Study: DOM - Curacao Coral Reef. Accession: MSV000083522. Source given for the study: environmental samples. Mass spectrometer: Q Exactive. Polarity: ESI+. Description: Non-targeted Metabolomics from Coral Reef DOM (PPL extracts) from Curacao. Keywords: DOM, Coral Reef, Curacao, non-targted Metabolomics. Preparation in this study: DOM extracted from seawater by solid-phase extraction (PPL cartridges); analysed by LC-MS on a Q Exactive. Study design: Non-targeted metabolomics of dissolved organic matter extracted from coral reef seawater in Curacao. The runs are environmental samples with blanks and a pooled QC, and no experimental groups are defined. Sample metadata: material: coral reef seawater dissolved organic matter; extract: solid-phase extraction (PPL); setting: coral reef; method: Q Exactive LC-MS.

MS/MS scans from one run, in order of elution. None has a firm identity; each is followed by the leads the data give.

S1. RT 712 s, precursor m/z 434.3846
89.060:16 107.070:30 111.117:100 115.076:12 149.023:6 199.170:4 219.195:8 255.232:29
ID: Best ion formula, uncertain: C24H52NO5+. This ion alone may not settle the call.
Fragment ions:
107.070 C4H11O3+
111.117 C8H15+
115.076 C6H11O2+
199.170 C12H23O2+
219.195 C12H27O3+

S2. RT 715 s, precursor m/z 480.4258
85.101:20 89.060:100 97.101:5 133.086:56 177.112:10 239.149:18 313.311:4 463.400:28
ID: [M+NH4]+ of C26H54O6; a weak lead is 2-[2-[2-[2-(2-hexadecoxyethoxy)ethoxy]ethoxy]ethoxy]ethanol, CCCCCCCCCCCCCCCCOCCOCCOCCOCCOCCO or something close to it. Likely class: Organooxygen compounds.
Fragment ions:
85.101 C6H13+
97.101 C7H13+
239.149 C10H23O6+
463.400 C26H55O6+ loss of NH3
Possible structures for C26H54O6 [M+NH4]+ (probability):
2-[2-[2-[2-(2-hexadecoxyethoxy)ethoxy]ethoxy]ethoxy]ethanol, CCCCCCCCCCCCCCCCOCCOCCOCCOCCOCCO: 0.69
none of these: 0.31

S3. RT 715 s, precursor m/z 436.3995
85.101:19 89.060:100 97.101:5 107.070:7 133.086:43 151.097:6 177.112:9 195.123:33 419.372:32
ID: [M+NH4]+ of C24H50O5; probably 2-[2-[2-(2-hexadecoxyethoxy)ethoxy]ethoxy]ethanol, CCCCCCCCCCCCCCCCOCCOCCOCCOCCO or a near isomer. Likely class: Organooxygen compounds.
Fragment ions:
85.101 C6H13+
97.101 C7H13+
107.070 C4H11O3+
151.097 C6H15O4+
195.123 C8H19O5+
419.372 C24H51O5+ loss of NH3
Possible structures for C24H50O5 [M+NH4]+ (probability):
2-[2-[2-(2-hexadecoxyethoxy)ethoxy]ethoxy]ethanol, CCCCCCCCCCCCCCCCOCCOCCOCCOCCO: 0.73
none of these: 0.27

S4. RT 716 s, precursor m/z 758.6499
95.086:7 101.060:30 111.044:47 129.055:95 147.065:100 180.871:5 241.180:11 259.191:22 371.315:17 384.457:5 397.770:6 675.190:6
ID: [2M+NH4]+ of C22H42O4, probably Di(2-ethylhexyl) adipate, CCCCC(CC)COC(=O)CCCCC(=O)OCC(CC)CCCC. Likely class: Fatty Acyls. This ion alone may not settle the call.
Fragment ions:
95.086 C7H11+
101.060 C5H9O2+
111.044 C6H7O2+
129.055 C6H9O3+
147.065 C6H11O4+
241.180 C14H25O3+
259.191 C14H27O4+
371.315 C22H43O4+

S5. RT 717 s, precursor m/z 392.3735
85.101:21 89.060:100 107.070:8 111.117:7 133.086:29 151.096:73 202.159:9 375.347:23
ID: [M+NH4]+ of C22H46O4; probably 2-[2-(2-hexadecoxyethoxy)ethoxy]ethanol, CCCCCCCCCCCCCCCCOCCOCCOCCO or a near isomer. Likely class: Organooxygen compounds.
Fragment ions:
85.101 C6H13+
107.070 C4H11O3+
111.117 C8H15+
151.096 C6H15O4+
375.347 C22H47O4+ loss of NH3
Possible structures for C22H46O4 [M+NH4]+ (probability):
2-[2-(2-hexadecoxyethoxy)ethoxy]ethanol, CCCCCCCCCCCCCCCCOCCOCCOCCO: 0.71
none of these: 0.29

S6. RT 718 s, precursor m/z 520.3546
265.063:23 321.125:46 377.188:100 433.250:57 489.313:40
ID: Losses from the precursor: CH5N to 489.313. Formula candidates: C30H51NO4P+ (score 0.75, explains 98%). Under C30H51NO4P+: fragment formulas: 489.313 C29H46O4P+, 433.250 C25H38O4P+, 377.188 C21H30O4P+, 321.125 C17H22O4P+, 265.063 C13H14O4P+. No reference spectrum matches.

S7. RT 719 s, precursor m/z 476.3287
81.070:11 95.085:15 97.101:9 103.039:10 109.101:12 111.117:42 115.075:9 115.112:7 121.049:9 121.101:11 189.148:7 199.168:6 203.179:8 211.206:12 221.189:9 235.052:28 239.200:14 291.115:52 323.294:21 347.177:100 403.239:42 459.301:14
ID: Best ion formula, uncertain: C28H47NO3P+. This scan alone may not settle the call.
Fragment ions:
81.070 C6H9+
95.085 C7H11+
97.101 C7H13+
109.101 C8H13+
111.117 C8H15+
121.101 C9H13+
203.179 C15H23+
235.052 C12H12O3P+
291.115 C16H20O3P+ loss of C12H27N
347.177 C20H28O3P+ loss of C8H19N
403.239 C24H36O3P+ loss of C4H11N
459.301 C28H44O3P+ loss of NH3
Possible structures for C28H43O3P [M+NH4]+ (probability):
bis(2,4-ditert-butylphenyl) hydrogen phosphite, CC(C)(C)c1ccc(OP(O)Oc2ccc(C(C)(C)C)cc2C(C)(C)C)c(C(C)(C)C)c1: 0.28
none of these: 0.72

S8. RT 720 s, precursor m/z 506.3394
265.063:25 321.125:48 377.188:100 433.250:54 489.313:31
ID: Tentatively bis(2,4-ditert-butylphenyl) methyl phosphate, COP(=O)(Oc1ccc(C(C)(C)C)cc1C(C)(C)C)Oc1ccc(C(C)(C)C)cc1C(C)(C)C (C29H45O4P, [M+NH4]+).
Fragment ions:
265.063 C13H14O4P+
321.125 C17H22O4P+ loss of C12H27N
377.188 C21H30O4P+ loss of C8H19N
433.250 C25H38O4P+ loss of C4H11N
489.313 C29H46O4P+ loss of NH3
Possible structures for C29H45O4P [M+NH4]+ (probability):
bis(2,4-ditert-butylphenyl) methyl phosphate, COP(=O)(Oc1ccc(C(C)(C)C)cc1C(C)(C)C)Oc1ccc(C(C)(C)C)cc1C(C)(C)C: 0.64
none of these: 0.36

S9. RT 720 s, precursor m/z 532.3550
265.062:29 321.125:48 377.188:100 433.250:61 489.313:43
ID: Formula candidates: C31H51NO4P+ (score 0.67, explains 93%). Top candidate: [M+H]+ of C31H50NO4P. Under C31H51NO4P+: assigned ions: 489.313 C29H46O4P+, 433.250 C25H38O4P+, 377.188 C21H30O4P+, 321.125 C17H22O4P+, 265.062 C13H14O4P+. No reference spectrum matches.

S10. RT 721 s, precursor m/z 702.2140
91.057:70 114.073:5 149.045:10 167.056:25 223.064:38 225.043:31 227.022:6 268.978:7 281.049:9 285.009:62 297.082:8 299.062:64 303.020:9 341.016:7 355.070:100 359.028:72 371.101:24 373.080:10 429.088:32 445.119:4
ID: Reads as siloxane background ion.

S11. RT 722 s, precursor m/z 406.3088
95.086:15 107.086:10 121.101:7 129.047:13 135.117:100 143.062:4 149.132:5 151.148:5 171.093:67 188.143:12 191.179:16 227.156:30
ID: Fragments with one fitting formula: 151.148 C11H19+, 149.132 C11H17+, 135.117 C10H15+, 121.101 C9H13+, 107.086 C8H11+, 95.086 C7H11+. Formula candidates: C21H45NO4P+ (score 0.34, explains 91%). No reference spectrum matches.

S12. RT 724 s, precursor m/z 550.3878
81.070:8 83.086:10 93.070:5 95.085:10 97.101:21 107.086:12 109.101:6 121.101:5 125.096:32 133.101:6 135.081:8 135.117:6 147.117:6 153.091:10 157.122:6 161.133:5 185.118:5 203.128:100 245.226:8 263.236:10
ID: Fragments with one fitting formula: 157.122 C9H17O2+, 153.091 C9H13O2+, 147.117 C11H15+, 135.117 C10H15+, 135.081 C9H11O+, 133.101 C10H13+, 125.096 C8H13O+, 121.101 C9H13+, 109.101 C8H13+, 107.086 C8H11+, 97.101 C7H13+, 95.085 C7H11+, 93.070 C7H9+, 83.086 C6H11+, 81.070 C6H9+. Formula candidates: C28H57NO7P+ (score 0.49, explains 95%); C35H52NO4+ (score 0.17, explains 95%). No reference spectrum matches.

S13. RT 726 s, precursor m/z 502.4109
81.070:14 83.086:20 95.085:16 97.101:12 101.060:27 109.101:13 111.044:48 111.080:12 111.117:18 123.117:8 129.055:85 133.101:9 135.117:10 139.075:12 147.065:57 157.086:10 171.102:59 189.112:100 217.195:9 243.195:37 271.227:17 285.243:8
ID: Best ion formula, uncertain: C28H56NO6+.
Fragment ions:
81.070 C6H9+
83.086 C6H11+
95.085 C7H11+
97.101 C7H13+
101.060 C5H9O2+
109.101 C8H13+
111.044 C6H7O2+
111.080 C7H11O+
111.117 C8H15+
123.117 C9H15+
129.055 C6H9O3+
133.101 C10H13+
135.117 C10H15+
139.075 C8H11O2+
147.065 C6H11O4+
157.086 C8H13O3+
171.102 C9H15O3+
189.112 C9H17O4+
217.195 C16H25+
243.195 C14H27O3+
271.227 C16H31O3+
285.243 C17H33O3+

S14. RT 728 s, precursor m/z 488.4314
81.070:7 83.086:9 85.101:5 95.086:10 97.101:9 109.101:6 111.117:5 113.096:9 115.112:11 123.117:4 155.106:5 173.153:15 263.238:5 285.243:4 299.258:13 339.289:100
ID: Ion formula C28H58NO5+; adduct and structure open. This scan alone may not settle the call. Much of the strong signal is not assigned to this ion.

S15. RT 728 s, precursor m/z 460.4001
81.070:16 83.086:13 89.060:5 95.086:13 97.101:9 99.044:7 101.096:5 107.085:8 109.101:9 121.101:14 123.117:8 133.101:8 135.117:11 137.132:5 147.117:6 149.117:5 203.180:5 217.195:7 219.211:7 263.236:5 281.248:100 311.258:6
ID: Best ion formula, uncertain: C26H54NO5+. This ion alone may not settle the call. Much of the strong signal is not assigned to this ion.

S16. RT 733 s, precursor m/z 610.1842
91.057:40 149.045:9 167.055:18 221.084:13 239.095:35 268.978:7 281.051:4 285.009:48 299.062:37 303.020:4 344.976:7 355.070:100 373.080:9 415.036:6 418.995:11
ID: Reads as siloxane background ion.

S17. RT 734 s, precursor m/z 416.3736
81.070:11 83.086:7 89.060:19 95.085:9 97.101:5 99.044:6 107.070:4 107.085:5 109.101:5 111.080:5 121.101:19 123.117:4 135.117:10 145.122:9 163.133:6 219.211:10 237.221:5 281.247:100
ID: Formula candidates: C24H50NO4+ (score 0.69, explains 80%). Under C24H50NO4+: assigned ions: 219.211 C16H27+, 163.133 C8H19O3+, 145.122 C8H17O2+, 135.117 C10H15+, 123.117 C9H15+, 121.101 C9H13+, 111.080 C7H11O+, 109.101 C8H13+, 107.085 C8H11+, 107.070 C4H11O3+, 99.044 C5H7O2+, 97.101 C7H13+, 95.085 C7H11+, 83.086 C6H11+, 81.070 C6H9+. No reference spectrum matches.

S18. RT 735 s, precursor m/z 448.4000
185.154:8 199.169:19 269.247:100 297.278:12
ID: Formula candidates: C25H54NO5+ (score 0.21, explains 55%). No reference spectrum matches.

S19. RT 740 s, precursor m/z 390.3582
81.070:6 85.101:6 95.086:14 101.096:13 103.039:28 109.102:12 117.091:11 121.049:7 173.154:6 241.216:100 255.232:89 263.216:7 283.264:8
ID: Best ion formula, uncertain: C22H48NO4+. This ion alone may not settle the call. Much of the strong signal is not assigned to this ion.

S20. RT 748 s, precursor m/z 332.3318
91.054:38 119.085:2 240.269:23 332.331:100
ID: [M]+ of C23H42N; a weak lead is Benzyl-dimethyl-tetradecylammonium, CCCCCCCCCCCCCC[N+](C)(C)Cc1ccccc1 or something close to it.
Fragment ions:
91.054 C7H7+
119.085 C9H11+
240.269 C16H34N+ loss of C7H8
332.331 C23H42N+ (precursor)
Possible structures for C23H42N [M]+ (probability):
Benzyl-dimethyl-tetradecylammonium, CCCCCCCCCCCCCC[N+](C)(C)Cc1ccccc1: 0.55
none of these: 0.45

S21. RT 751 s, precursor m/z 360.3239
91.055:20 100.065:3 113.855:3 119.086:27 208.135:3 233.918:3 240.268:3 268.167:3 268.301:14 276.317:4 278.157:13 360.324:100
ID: A weak lead: FA 22:1 amide, C22H43NO, [M+Na]+. This ion alone may not settle the call.
Fragment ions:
91.055 C7H7+
119.086 C9H11+
240.268 C16H34N+ loss of C6H9NaO
268.301 C18H38N+ loss of C4H5NaO
360.324 C22H43NNaO+ (precursor)

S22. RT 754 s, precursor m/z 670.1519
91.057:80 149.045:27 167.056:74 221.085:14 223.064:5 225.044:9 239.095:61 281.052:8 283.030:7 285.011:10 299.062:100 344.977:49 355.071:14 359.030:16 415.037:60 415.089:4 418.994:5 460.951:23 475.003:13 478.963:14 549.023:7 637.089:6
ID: Reads as siloxane background ion.
